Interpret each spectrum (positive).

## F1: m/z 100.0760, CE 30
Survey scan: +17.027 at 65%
{"ms2": {"55.0552": [9, "C4H7+ (loss of CH3NO)"],"56.0502": [2, "C3H6N+ (loss of C2H4O)"],"58.0296": [4, "C2H4NO+ (loss of C3H6)"],"59.0498": [1, "C3H7O+ (loss of C2H3N)"],"69.0342": [3, "C4H5O+ (loss of CH5N)"],"71.0499": [6, "C4H7O+ (loss of CH3N)"],"72.0452": [4, "C3H6NO+ (loss of C2H4)"],"79.0549": 1,"82.0297": 2,"83.0862": 10,"100.0760": [100, "C5H10NO+ precursor"]}}
Annotation?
Tentative composition C5H10NO+. Eluted at 3.3 min.

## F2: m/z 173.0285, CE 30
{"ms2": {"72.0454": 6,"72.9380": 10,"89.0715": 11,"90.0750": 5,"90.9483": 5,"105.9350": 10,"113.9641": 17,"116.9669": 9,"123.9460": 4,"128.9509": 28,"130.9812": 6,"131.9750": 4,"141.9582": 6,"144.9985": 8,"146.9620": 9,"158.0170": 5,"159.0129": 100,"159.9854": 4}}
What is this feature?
Likely inorganic or metal-containing ion. Eluted at 3.4 min.

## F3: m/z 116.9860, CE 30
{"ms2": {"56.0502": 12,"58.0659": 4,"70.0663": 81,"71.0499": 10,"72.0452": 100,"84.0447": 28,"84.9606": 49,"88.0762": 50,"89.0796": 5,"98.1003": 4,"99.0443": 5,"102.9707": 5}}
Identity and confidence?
Mass differences fit CH4O to 84.9606. Eluted at 3.4 min.

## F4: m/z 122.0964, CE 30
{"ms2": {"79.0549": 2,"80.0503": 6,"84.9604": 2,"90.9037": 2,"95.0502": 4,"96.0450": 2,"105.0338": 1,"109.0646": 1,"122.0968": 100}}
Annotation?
The ion is C8H12N+. A better scan would help confirm this. Eluted at 3.4 min.

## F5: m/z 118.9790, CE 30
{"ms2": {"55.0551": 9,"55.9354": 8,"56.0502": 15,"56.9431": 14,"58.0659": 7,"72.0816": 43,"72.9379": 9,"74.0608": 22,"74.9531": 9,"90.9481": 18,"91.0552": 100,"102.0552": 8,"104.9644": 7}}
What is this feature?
Likely inorganic or metal-containing ion. A better scan would help confirm this. Eluted at 3.4 min.

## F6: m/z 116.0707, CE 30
{"ms2": {"54.9480": 3,"56.0503": [17, "C3H6N+ (loss of C2H4O2)"],"59.0502": 3,"69.0707": 3,"70.0662": [100, "C4H8N+ (loss of CH2O2)"],"71.0499": [9, "C4H7O+ (loss of CH3NO)"],"72.0452": [32, "C3H6NO+ (loss of C2H4O)"],"84.0455": [37, "C4H6NO+ (loss of CH4O)"],"84.9604": 25,"87.0450": 4,"88.0762": [62, "C4H10NO+ (loss of CO)"],"99.0452": [7, "C5H7O2+ (loss of NH3)"],"116.0709": [66, "C5H10NO2+ precursor"]}}
Annotation?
Likely formula C5H9NO2 ([M+H]+, ion C5H10NO2+). Eluted at 3.3 min.

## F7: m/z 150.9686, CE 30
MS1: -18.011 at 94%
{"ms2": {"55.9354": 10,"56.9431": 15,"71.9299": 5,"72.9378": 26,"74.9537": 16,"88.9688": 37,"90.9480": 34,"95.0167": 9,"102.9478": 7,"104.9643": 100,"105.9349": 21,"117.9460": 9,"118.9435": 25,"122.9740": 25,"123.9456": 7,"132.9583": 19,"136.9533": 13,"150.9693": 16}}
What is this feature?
Likely inorganic or metal-containing ion. Eluted at 3.3 min.

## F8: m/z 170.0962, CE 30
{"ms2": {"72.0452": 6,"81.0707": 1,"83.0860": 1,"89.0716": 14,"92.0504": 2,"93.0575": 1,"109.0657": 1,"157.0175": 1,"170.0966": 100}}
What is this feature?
The ion is C12H12N+. Eluted at 3.3 min.

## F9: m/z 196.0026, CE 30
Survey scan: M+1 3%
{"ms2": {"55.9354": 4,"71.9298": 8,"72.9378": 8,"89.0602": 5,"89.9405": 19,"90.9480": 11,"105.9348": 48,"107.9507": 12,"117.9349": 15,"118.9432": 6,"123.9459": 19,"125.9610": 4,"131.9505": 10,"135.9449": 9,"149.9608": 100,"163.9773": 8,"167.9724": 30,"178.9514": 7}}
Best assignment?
Likely inorganic or metal-containing ion. Eluted at 3.3 min.

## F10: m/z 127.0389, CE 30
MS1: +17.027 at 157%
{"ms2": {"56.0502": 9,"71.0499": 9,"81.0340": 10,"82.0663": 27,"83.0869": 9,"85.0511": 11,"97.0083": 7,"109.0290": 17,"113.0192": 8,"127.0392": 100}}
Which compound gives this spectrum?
Tentative composition C6H7O3+. Eluted at 3.3 min.

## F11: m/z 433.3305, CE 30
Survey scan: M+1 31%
{"ms2": {"57.0709": [50, "C4H9+"],"71.0863": [100, "C5H11+"],"74.9242": 5,"85.1018": [66, "C6H13+"],"128.1244": 5,"149.0232": [76, "C8H5O3+"],"167.0351": [4, "C8H7O4+"]}}
What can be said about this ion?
Likely formula C27H44O4 ([M+H]+, ion C27H45O4+). Eluted at 3.3 min.
Possible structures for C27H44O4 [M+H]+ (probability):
CC(C)CCCCCCCOC(=O)c1ccccc1C(=O)OCCCCCCC(C)C, p=0.14
2-O-decyl 1-O-nonyl benzene-1,2-dicarboxylate, CCCCCCCCCCOC(=O)c1ccccc1C(=O)OCCCCCCCCC, p=0.09
not listed, p=0.77

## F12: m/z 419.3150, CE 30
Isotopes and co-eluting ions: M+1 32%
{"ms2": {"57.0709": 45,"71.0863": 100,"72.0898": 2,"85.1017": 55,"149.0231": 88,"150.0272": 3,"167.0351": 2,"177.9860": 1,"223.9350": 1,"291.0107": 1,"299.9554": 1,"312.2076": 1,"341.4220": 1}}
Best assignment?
Fragments with one fitting formula: 85.1017 C6H13+, 71.0863 C5H11+. Eluted at 3.3 min.

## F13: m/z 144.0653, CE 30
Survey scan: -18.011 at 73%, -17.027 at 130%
{"ms2": {"98.0607": [100, "C5H8NO+ (loss of CH2O2)"],"99.0443": [97, "C5H7O2+ (loss of CH3NO)"],"116.9729": 86,"144.0655": [83, "C6H10NO3+ precursor"]}}
Annotation?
The ion is C6H10NO3+. Eluted at 3.4 min.
Possible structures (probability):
2-Amino-3-methylpentanedioic acid, CC(CC(=O)O)C(N)C(=O)O as [M+H-H2O]+, p=0.28
3-hydroxy-5-methylpiperidine-2,6-dione, CC1CC(O)C(=O)NC1=O as [M+H]+, p=0.03
not listed, p=0.69

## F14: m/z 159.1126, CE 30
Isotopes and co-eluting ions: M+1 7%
{"ms2": {"70.0295": 4,"71.0499": 3,"72.0451": [100, "C3H6NO+ (loss of C4H9NO)"],"72.9378": 4,"81.0707": 1,"90.9489": 2,"96.9630": 1,"100.0399": 1,"113.0602": 2,"114.0552": [50, "C5H8NO2+ (loss of C2H7N)"],"115.0588": 1,"116.9668": 2,"126.0549": 2,"130.9815": 3,"131.9737": 2,"141.9586": 2,"144.9984": 4,"159.1137": [26, "C7H15N2O2+ precursor"]}}
Annotation?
[M+H]+ of C7H14N2O2; a weak lead is N,N-dimethylmorpholine-4-carboxamide, CN(C)C(=O)N1CCOCC1 or something close to it. Eluted at 3.4 min.
Possible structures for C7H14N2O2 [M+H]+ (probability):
N,N-dimethylmorpholine-4-carboxamide, CN(C)C(=O)N1CCOCC1, p=0.40
not listed, p=0.60

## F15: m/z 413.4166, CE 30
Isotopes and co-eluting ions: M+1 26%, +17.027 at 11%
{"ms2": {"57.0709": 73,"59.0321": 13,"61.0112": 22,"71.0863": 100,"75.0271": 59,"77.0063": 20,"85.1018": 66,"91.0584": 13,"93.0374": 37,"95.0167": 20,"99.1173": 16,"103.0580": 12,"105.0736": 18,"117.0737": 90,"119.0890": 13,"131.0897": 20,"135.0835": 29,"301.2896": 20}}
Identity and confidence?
Fragments with one fitting formula: 99.1173 C7H15+, 85.1018 C6H13+, 71.0863 C5H11+. Eluted at 3.3 min.

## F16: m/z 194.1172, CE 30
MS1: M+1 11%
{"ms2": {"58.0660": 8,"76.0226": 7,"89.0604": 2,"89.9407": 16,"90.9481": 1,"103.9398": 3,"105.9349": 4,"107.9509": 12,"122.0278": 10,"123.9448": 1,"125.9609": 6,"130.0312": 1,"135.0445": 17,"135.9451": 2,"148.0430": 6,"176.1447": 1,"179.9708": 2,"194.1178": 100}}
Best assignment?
Tentative composition C11H16NO2+. Eluted at 3.3 min.

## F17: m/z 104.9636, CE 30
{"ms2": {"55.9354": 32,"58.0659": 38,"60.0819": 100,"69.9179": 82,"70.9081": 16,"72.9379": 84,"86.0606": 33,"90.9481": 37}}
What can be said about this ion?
Probably not a sample metabolite as such: iron adduct ion, FeCH5O2+. Eluted at 3.3 min.

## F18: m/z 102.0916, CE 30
{"ms2": {"55.0551": [10, "C4H7+ (loss of CH5NO)"],"56.0503": [21, "C3H6N+ (loss of C2H6O)"],"57.0711": [23, "C4H9+ (loss of CH3NO)"],"58.0660": [51, "C3H8N+ (loss of C2H4O)"],"60.0452": [41, "C2H6NO+ (loss of C3H6)"],"72.0817": [19, "C4H10N+ (loss of CH2O)"],"74.0971": [85, "C4H12N+ (loss of CO)"],"75.1005": 5,"84.0447": 11,"85.0289": 100,"86.8812": 5,"87.0682": 21}}
Best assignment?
The ion is C5H12NO+. Eluted at 3.3 min.

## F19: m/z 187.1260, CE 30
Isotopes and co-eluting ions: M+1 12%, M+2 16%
{"ms2": {"80.9455": 6,"81.0707": [5, "C6H9+"],"83.0863": [17, "C6H11+"],"88.0222": [100, "C3H6NS+ (loss of C6H13N)"],"105.0491": [4, "C3H9N2S+ (loss of C6H10)"],"116.9668": 12,"119.9752": 8,"126.0549": 6,"130.9814": 6,"131.9536": 6,"134.9627": 4,"142.0693": [7, "C7H12NS+ (loss of C2H7N)"],"144.9983": 16,"152.1070": 4,"154.9814": 8,"159.9854": 8,"172.9925": 62,"187.1273": [92, "C9H19N2S+ precursor"]}}
Annotation?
Likely formula C9H18N2S ([M+H]+, ion C9H19N2S+). Eluted at 3.3 min.
Possible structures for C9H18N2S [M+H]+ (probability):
3-cyclohexyl-1,1-dimethylthiourea, CN(C)C(=S)NC1CCCCC1, p=0.36
not listed, p=0.64

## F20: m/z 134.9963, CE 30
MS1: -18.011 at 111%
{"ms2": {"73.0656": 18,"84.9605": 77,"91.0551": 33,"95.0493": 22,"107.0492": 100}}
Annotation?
Not annotated. Eluted at 3.3 min.

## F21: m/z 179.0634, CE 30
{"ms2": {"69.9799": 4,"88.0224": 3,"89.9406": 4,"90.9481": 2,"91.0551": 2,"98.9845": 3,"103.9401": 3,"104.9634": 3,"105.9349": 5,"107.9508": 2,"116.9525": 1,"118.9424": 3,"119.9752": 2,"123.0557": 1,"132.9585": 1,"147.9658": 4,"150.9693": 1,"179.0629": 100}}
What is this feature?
Likely inorganic or metal-containing ion. Eluted at 3.3 min.

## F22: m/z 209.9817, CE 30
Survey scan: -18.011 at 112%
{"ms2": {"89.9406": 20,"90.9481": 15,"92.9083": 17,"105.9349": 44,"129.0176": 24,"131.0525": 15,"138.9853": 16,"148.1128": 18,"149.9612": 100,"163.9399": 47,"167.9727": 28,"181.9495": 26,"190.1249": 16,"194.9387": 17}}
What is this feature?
Likely inorganic or metal-containing ion. Eluted at 3.3 min.

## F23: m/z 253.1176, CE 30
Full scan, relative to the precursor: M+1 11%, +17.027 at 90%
{"ms2": {"57.0709": [7, "C4H9+"],"88.0762": 4,"98.9844": 25,"136.0758": [47, "C8H10NO+"],"141.0548": 4,"165.0540": 35,"182.0821": [100, "C9H12NO3+ (loss of C3H5NO)"],"197.1174": [7, "C11H17O3+ (loss of CN2O)"]}}
Identity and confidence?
[M+H]+ of C12H16N2O4; a weak lead is CC(N)C(=O)NC(Cc1ccc(O)cc1)C(=O)O or something close to it. Class: Carboxylic acids and derivatives. Eluted at 3.3 min.
Possible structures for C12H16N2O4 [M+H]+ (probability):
CC(N)C(=O)NC(Cc1ccc(O)cc1)C(=O)O, p=0.66
H-Beta-Ala-Tyr-OH, NCCC(=O)NC(Cc1ccc(O)cc1)C(=O)O, p=0.04
not listed, p=0.30

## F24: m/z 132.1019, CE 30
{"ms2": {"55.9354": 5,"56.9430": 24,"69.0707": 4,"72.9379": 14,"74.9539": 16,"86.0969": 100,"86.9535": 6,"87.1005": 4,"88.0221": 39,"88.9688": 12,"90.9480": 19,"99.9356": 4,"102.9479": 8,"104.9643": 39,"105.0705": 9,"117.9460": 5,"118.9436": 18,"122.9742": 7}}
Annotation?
The ion is C6H14NO2+. Some main peaks are unassigned, so the spectrum may be mixed. Eluted at 3.3 min.

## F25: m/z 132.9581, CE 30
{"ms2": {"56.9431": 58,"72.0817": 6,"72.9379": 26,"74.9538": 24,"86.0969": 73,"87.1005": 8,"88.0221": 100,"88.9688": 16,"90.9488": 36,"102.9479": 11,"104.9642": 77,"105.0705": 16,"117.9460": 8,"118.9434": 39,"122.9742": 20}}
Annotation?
Likely inorganic or metal-containing ion. The spectrum may be mixed. Eluted at 3.4 min.

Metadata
Sample origin: Homo sapiens
Mass spectrometer: Agilent 6545 QTOF
Genotype: control (empty vector)
Material: breast cancer cells
Extract: 80% methanol
Strain: MDA-MB-231
Run details: chromatography: Reversed phase; Agilent InfityLab Poroshell 120 SB-C18 (100 x 2.1mm, 2.7um)
Study: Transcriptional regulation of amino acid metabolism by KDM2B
